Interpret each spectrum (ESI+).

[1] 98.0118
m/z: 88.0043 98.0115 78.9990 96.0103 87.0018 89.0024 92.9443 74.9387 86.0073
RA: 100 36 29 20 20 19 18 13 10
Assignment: Tentative composition C2H3F2O2+. What was isolated is the M+1 isotope of that ion. Observed at 14.7 min.

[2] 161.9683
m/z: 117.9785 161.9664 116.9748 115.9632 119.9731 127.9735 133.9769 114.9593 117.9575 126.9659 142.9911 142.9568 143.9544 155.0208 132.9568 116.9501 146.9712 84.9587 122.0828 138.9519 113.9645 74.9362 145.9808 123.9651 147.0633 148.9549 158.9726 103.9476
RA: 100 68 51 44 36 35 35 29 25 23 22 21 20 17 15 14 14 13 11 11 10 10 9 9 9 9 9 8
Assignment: Likely inorganic or metal-containing ion. A better scan would help confirm this. Confidence 0.78. Observed at 14.7 min.

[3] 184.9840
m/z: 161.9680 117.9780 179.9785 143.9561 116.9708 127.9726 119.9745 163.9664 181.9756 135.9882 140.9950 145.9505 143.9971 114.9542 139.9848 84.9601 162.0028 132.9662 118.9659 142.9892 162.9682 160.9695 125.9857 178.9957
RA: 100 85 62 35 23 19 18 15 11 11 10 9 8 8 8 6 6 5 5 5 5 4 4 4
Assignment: Likely inorganic or metal-containing ion. Confidence 0.80. Observed at 14.7 min.

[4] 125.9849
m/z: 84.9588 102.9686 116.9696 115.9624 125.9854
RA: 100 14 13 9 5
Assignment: Likely inorganic or metal-containing ion. Confidence 0.80. Observed at 14.7 min.

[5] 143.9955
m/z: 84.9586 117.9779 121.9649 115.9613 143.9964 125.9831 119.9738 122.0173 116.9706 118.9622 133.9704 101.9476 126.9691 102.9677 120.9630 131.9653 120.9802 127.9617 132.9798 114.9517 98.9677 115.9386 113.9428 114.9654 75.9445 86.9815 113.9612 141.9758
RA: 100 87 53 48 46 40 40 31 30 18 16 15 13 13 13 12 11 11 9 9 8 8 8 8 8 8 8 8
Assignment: Likely inorganic or metal-containing ion. Confidence 0.80. Observed at 14.7 min.

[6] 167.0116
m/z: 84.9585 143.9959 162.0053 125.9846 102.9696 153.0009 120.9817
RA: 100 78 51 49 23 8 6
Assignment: Likely inorganic or metal-containing ion. Confidence 0.80. Observed at 14.7 min.

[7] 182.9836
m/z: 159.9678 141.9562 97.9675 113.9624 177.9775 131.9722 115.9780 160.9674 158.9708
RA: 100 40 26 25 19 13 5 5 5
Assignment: Likely inorganic or metal-containing ion. Confidence 0.80. Observed at 14.8 min.

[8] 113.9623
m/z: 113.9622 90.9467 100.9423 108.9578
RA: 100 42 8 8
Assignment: Probably not a sample metabolite as such: iron adduct ion, FeC2H4NO+. A better scan would help confirm this. Confidence 0.92. Observed at 14.8 min.

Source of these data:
Organism: Citrus sinensis
MS platform: maXis 4G
Preparation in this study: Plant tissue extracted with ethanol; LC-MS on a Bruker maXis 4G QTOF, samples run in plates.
Material: Budwood
Genotype: rootstock: Swingle
Hlb disease rating: 5
Strain: Valencia
Title: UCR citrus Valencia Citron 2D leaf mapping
